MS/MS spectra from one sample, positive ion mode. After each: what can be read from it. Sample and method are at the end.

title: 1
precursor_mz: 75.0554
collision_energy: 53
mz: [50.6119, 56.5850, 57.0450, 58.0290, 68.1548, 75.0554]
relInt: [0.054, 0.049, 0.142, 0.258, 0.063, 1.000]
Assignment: C2H7N2O+; most likely C2H6N2O as [M+H]+. No structure assigned. RT 614 s.
Chance of each structure for C2H6N2O [M+H]+: Acethydrazide, CC(=O)NN (0.13); Glycinamide, NCC(N)=O (0.07); Methylurea, CNC(N)=O (0.06); other (0.74)
Assigned peaks: 57.0450 C2H5N2+; 58.0290 C2H4NO+; 75.0554 C2H7N2O+ precursor

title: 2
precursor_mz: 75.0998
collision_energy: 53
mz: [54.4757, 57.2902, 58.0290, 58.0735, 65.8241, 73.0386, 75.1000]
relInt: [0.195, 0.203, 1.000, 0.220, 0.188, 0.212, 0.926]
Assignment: Composition C4H12N+; not identified further. What was isolated is the M+1 isotope of that ion. The spectrum may be mixed. RT 620 s.

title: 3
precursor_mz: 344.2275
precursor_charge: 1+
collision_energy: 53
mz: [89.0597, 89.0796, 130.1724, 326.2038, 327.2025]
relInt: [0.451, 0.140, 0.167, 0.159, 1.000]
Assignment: [M+NH4]+ of C14H30O8; a weak lead is heptaethylene glycol, OCCOCCOCCOCCOCCOCCOCCO or something close to it. RT 630 s.
Chance of each structure for C14H30O8 [M+NH4]+: heptaethylene glycol, OCCOCCOCCOCCOCCOCCOCCO (0.32); other (0.68)
Assigned peaks: 89.0597 C4H9O2+; 327.2025 C14H31O8+

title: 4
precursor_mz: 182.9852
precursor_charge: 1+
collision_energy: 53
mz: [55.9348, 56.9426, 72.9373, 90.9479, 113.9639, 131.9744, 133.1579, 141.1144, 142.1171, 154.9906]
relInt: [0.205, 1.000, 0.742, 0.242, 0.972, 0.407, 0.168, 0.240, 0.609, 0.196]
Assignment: Reads as inorganic or metal-containing ion. RT 633 s.

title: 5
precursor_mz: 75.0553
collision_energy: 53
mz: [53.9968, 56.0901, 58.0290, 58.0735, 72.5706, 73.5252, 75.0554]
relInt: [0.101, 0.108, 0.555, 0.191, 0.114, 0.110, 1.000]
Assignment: C2H7N2O+; most likely C2H6N2O as [M+H]+. No structure assigned. The spectrum may be mixed. RT 637 s.

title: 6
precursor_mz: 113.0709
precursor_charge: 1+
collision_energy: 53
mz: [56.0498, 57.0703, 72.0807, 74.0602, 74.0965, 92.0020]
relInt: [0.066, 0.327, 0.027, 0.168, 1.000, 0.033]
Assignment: Composition C5H9N2O+; not identified further. A better scan would help confirm this. Some main peaks are unassigned, so the spectrum may be mixed. RT 640 s.

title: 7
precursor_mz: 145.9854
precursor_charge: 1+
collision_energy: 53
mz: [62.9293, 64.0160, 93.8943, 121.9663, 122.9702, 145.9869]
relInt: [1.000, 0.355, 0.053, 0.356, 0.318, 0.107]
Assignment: Reads as inorganic or metal-containing ion. RT 642 s.

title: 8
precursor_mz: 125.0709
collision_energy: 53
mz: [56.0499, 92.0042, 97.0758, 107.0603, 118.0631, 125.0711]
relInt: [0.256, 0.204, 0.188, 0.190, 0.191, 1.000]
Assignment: C6H9N2O+; most likely C6H8N2O as [M+H]+. No structure assigned. RT 643 s.
Assigned peaks: 56.0499 C3H6N+; 97.0758 C5H9N2+; 107.0603 C6H7N2+; 125.0711 C6H9N2O+ precursor

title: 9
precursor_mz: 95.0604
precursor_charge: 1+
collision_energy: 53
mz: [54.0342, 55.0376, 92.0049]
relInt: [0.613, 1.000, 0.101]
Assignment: Composition C5H7N2+; not identified further. Some main peaks are unassigned, so the spectrum may be mixed. RT 646 s.

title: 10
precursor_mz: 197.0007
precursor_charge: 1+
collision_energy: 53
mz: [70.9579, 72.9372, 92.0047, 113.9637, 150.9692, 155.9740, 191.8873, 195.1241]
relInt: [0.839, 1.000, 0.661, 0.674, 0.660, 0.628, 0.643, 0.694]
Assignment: Reads as inorganic or metal-containing ion. RT 646 s.

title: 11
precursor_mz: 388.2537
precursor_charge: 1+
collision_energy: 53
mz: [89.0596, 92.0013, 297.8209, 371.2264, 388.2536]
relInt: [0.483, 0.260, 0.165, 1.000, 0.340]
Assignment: Best ion formula, uncertain: C16H38NO9+. RT 646 s.

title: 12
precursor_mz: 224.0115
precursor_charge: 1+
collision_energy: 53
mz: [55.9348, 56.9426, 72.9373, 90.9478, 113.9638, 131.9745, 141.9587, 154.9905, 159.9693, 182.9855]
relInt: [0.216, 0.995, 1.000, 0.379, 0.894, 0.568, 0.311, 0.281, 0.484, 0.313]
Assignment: Reads as inorganic or metal-containing ion. RT 646 s.

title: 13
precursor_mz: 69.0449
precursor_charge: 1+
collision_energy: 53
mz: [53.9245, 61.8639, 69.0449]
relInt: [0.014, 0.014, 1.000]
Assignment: Composition C3H5N2+; not identified further. May be an in-source fragment. RT 649 s.

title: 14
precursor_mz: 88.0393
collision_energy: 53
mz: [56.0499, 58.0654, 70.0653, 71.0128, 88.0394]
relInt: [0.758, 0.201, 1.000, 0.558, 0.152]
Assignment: Composition C3H6NO2+; not identified further. The spectrum may be mixed. RT 649 s.

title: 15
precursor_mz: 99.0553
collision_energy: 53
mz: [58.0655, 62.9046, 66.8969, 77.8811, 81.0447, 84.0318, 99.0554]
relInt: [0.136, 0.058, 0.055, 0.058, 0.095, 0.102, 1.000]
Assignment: Best ion formula, uncertain: C4H7N2O+. RT 662 s.

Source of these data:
Mass spectrometer: Thermo Q Exactive Orbitrap
Run type: blank
Title: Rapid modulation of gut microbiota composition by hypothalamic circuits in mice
